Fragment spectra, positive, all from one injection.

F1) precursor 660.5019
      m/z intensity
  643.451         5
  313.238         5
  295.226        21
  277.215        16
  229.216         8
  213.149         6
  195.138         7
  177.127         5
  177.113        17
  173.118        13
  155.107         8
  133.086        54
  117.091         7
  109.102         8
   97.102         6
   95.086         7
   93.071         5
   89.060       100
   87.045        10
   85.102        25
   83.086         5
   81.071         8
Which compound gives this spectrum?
Tentative composition C36H70NO9+. The call may need more than this one scan. (p = 0.63). Retention time: 566 s.
Assigned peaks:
313.238 C18H33O4+
229.216 C14H29O2+
213.149 C12H21O3+
195.138 C12H19O2+
173.118 C9H17O3+
155.107 C9H15O2+
117.091 C6H13O2+
109.102 C8H13+
97.102 C7H13+
95.086 C7H11+
93.071 C7H9+
87.045 C4H7O2+
85.102 C6H13+
83.086 C6H11+
81.071 C6H9+

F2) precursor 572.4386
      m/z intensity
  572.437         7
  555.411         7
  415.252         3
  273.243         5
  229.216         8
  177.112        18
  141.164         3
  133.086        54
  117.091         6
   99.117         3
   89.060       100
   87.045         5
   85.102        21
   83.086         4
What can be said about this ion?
Tentatively CCCCCCCCCCOCCOCCOCCOCCOCCOCCOCCOCCOCCO or a related isomer (C28H58O10, [M+NH4]+). (p = 0.52). Retention time: 566 s.
Assigned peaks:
572.437 C28H62NO10+ (precursor)
555.411 C28H59O10+ loss of NH3
273.243 C16H33O3+
229.216 C14H29O2+
177.112 C8H17O4+
133.086 C6H13O3+
117.091 C6H13O2+
89.060 C4H9O2+
87.045 C4H7O2+
85.102 C6H13+
Chance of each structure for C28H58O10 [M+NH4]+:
CCCCCCCCCCOCCOCCOCCOCCOCCOCCOCCOCCOCCO (52%)
CC(C)CCCCCCCOCCOCCOCCOCCOCCOCCOCCOCCOCCO (4%)
other (44%)

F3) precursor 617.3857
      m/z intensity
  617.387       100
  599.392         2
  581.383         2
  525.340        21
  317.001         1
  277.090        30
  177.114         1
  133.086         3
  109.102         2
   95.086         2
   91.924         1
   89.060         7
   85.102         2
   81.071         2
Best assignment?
Tentative composition C30H58NaO11+. (p = 0.58). Retention time: 567 s.
Assigned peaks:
617.387 C30H58NaO11+ (precursor)
525.340 C27H50NaO8+ loss of C3H8O3
277.090 C9H18NaO8+
133.086 C6H13O3+
109.102 C8H13+
95.086 C7H11+
89.060 C4H9O2+
85.102 C6H13+
81.071 C6H9+

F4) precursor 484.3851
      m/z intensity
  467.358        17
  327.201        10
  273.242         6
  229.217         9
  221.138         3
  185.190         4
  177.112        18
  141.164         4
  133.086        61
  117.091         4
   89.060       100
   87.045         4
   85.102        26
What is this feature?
Tentatively CCCCCCCCCCOCCOCCOCCOCCOCCOCCOCCO or a related isomer (C24H50O8, [M+NH4]+). Likely class: Organooxygen compounds. (p = 0.66). Retention time: 568 s.
Assigned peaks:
467.358 C24H51O8+ loss of NH3
327.201 C14H31O8+ loss of C10H23N
229.217 C14H29O2+
177.112 C8H17O4+
141.164 C10H21+
133.086 C6H13O3+
89.060 C4H9O2+
85.102 C6H13+
Chance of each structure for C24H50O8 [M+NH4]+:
CCCCCCCCCCOCCOCCOCCOCCOCCOCCOCCO (66%)
other (34%)

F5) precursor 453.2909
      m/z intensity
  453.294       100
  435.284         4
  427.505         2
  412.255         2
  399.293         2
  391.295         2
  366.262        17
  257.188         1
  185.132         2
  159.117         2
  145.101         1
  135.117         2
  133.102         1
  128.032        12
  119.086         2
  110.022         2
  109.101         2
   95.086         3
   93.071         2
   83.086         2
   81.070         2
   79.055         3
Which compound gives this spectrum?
By mass alone: 159.117 C12H15+, 135.117 C10H15+, 133.102 C10H13+, 119.086 C9H11+, 109.101 C8H13+, 95.086 C7H11+, 93.071 C7H9+, 83.086 C6H11+, 81.070 C6H9+, 79.055 C6H7+. No confident formula. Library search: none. Retention time: 570 s.

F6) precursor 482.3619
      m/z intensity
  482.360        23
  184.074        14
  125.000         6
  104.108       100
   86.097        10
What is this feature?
Likely the lipid LPC O-16:0 (C24H52NO6P, [M+H]+). (p = 0.84). Retention time: 572 s.
Assigned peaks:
482.360 C24H53NO6P+ (precursor)
184.074 C5H15NO4P+
125.000 C2H6O4P+
104.108 C5H14NO+
86.097 C5H12N+

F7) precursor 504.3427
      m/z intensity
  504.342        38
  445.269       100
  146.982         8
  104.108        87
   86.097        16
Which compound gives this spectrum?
Tentatively the lipid LPC O-16:0 (C24H52NO6P, [M+Na]+). (p = 0.64). Retention time: 572 s.
Assigned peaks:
504.342 C24H52NNaO6P+ (precursor)
445.269 C21H43NaO6P+ loss of C3H9N
146.982 C2H5NaO4P+
104.108 C5H14NO+
86.097 C5H12N+

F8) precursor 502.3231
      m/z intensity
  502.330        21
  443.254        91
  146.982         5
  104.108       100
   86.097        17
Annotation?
By mass alone: 104.108 C5H14NO+, 86.097 C5H12N+. No confident formula. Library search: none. Retention time: 573 s.

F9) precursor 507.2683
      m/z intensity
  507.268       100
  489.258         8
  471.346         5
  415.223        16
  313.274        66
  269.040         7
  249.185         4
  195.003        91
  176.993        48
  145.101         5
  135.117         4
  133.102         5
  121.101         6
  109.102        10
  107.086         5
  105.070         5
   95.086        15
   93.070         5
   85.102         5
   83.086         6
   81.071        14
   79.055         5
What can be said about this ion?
By mass alone: 145.101 C11H13+, 133.102 C10H13+, 121.101 C9H13+, 109.102 C8H13+, 107.086 C8H11+, 105.070 C8H9+, 95.086 C7H11+, 93.070 C7H9+, 85.102 C6H13+, 83.086 C6H11+, 81.071 C6H9+, 79.055 C6H7+. Formula candidates: C22H45NaO9P+, score 0.40. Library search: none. Retention time: 576 s.

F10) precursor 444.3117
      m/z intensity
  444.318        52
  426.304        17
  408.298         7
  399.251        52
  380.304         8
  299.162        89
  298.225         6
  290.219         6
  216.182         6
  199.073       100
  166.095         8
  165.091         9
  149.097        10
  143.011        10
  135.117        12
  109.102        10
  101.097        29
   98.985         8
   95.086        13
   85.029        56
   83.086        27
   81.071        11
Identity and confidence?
By mass alone: 149.097 C10H13O+, 135.117 C10H15+, 109.102 C8H13+, 101.097 C6H13O+, 95.086 C7H11+, 85.029 C4H5O2+, 83.086 C6H11+, 81.071 C6H9+. No confident formula. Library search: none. Retention time: 581 s.

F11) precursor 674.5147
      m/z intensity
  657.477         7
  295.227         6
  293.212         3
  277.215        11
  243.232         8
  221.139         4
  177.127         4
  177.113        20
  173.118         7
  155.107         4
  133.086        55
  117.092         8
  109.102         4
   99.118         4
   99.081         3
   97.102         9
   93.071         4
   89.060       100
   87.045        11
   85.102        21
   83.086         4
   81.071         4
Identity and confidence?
By mass alone: 173.118 C9H17O3+, 133.086 C6H13O3+, 117.092 C6H13O2+, 97.102 C7H13+, 89.060 C4H9O2+, 87.045 C4H7O2+, 85.102 C6H13+. No confident formula. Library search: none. Retention time: 582 s.

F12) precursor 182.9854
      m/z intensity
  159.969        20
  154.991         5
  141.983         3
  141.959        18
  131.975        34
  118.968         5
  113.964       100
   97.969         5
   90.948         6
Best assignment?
Reads as inorganic or metal-containing ion. (p = 0.80). Retention time: 582 s.

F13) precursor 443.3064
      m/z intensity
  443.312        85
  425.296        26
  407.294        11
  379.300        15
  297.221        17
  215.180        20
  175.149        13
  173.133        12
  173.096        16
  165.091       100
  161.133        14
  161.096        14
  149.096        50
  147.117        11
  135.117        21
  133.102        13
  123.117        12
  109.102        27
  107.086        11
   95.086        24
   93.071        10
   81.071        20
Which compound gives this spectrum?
Mass differences fit H2O to 425.296. By mass alone: 173.133 C13H17+, 161.133 C12H17+, 147.117 C11H15+, 135.117 C10H15+, 133.102 C10H13+, 123.117 C9H15+, 109.102 C8H13+, 107.086 C8H11+, 95.086 C7H11+, 93.071 C7H9+, 81.071 C6H9+. No confident formula. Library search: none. Retention time: 583 s.

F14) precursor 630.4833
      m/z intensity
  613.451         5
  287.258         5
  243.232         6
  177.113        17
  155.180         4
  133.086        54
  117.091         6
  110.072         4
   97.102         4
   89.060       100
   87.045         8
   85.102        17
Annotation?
Tentatively CCCCCCCCCCCOCCOCCOCCOCCOCCOCCOCCOCCOCCOCCO or a related isomer (C31H64O11, [M+NH4]+). Likely class: Organooxygen compounds. (p = 0.58). Retention time: 583 s.
Assigned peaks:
287.258 C17H35O3+
243.232 C15H31O2+
177.113 C8H17O4+
155.180 C11H23+
133.086 C6H13O3+
117.091 C6H13O2+
89.060 C4H9O2+
87.045 C4H7O2+
85.102 C6H13+
Chance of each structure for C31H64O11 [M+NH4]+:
CCCCCCCCCCCOCCOCCOCCOCCOCCOCCOCCOCCOCCOCCO (58%)
other (42%)

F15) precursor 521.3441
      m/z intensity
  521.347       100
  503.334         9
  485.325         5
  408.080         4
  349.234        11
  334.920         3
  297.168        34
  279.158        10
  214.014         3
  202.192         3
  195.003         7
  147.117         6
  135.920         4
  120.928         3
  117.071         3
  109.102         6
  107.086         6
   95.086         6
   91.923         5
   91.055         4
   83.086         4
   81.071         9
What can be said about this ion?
Tentative composition C28H50NaO7+. A better scan would help confirm this. (p = 0.68). Retention time: 584 s.
Assigned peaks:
521.347 C28H50NaO7+ (precursor)
503.334 C28H48NaO6+ loss of H2O
297.168 C14H26NaO5+
279.158 C14H24NaO4+
147.117 C11H15+
117.071 C9H9+
109.102 C8H13+
107.086 C8H11+
95.086 C7H11+
91.055 C7H7+
83.086 C6H11+
81.071 C6H9+

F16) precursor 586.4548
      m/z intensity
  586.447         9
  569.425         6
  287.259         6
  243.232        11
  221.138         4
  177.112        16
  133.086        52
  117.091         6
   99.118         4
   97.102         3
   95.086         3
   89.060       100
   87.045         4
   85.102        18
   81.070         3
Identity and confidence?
Tentatively CCCCCCCCCCCOCCOCCOCCOCCOCCOCCOCCOCCOCCO or a related isomer (C29H60O10, [M+NH4]+). Likely class: Organooxygen compounds. (p = 0.59). Retention time: 585 s.
Assigned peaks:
287.259 C17H35O3+
243.232 C15H31O2+
221.138 C10H21O5+
177.112 C8H17O4+
133.086 C6H13O3+
117.091 C6H13O2+
89.060 C4H9O2+
87.045 C4H7O2+
85.102 C6H13+
Chance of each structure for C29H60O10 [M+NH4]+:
CCCCCCCCCCCOCCOCCOCCOCCOCCOCCOCCOCCOCCO (59%)
other (41%)

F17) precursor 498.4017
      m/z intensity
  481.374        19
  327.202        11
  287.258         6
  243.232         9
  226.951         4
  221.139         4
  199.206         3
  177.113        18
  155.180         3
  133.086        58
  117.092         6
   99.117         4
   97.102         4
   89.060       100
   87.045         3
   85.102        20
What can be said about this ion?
Tentatively CCCCCCCCCCCOCCOCCOCCOCCOCCOCCOCCO or a related isomer (C25H52O8, [M+NH4]+). Likely class: Organooxygen compounds. (p = 0.55). Retention time: 586 s.
Assigned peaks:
481.374 C25H53O8+ loss of NH3
327.202 C14H31O8+ loss of C11H25N
243.232 C15H31O2+
177.113 C8H17O4+
133.086 C6H13O3+
117.092 C6H13O2+
97.102 C7H13+
89.060 C4H9O2+
85.102 C6H13+
Chance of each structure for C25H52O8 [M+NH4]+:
CCCCCCCCCCCOCCOCCOCCOCCOCCOCCOCCO (55%)
other (45%)

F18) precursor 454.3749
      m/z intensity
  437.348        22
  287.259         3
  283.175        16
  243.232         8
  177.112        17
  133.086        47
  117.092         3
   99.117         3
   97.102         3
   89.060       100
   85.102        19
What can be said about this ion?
Tentatively CCCCCCCCCCCOCCOCCOCCOCCOCCOCCO or a related isomer (C23H48O7, [M+NH4]+). (p = 0.66). Retention time: 587 s.
Assigned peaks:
437.348 C23H49O7+ loss of NH3
283.175 C12H27O7+ loss of C11H25N
243.232 C15H31O2+
177.112 C8H17O4+
133.086 C6H13O3+
89.060 C4H9O2+
85.102 C6H13+
Chance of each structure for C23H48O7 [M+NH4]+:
CCCCCCCCCCCOCCOCCOCCOCCOCCOCCO (66%)
other (34%)

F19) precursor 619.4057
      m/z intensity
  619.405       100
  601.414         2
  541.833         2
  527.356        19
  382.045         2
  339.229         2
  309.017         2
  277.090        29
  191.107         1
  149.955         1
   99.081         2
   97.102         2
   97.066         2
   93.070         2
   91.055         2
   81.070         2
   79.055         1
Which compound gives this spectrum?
By mass alone: 99.081 C6H11O+, 97.102 C7H13+, 97.066 C6H9O+, 93.070 C7H9+, 91.055 C7H7+, 81.070 C6H9+. No confident formula. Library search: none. Retention time: 588 s.

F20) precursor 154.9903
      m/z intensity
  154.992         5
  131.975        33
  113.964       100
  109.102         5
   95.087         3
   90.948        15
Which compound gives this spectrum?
Reads as inorganic or metal-containing ion. (p = 0.80). Retention time: 589 s.

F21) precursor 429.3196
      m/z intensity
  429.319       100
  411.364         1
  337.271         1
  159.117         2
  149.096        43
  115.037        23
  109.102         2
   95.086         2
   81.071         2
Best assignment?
Ion C22H46NaO6+, likely [M+Na]+ of C22H46O6; structure open. (p = 0.73). Retention time: 593 s.
Assigned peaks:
429.319 C22H46NaO6+ (precursor)
149.096 C10H13O+
115.037 C3H8NaO3+
95.086 C7H11+
81.071 C6H9+

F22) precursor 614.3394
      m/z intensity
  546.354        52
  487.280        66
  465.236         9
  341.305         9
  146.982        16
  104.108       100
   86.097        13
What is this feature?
By mass alone: 104.108 C5H14NO+, 86.097 C5H12N+. No confident formula. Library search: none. Retention time: 593 s.

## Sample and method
Organism: Mus musculus
Acquired on: Q Exactive
Preparation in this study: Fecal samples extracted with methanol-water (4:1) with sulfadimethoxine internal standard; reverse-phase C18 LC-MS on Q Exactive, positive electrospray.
This injection: method: C18 reverse phase, positive ESI, Q Exactive; material: feces; extract: methanol-water (4:1); health: healthy
Study: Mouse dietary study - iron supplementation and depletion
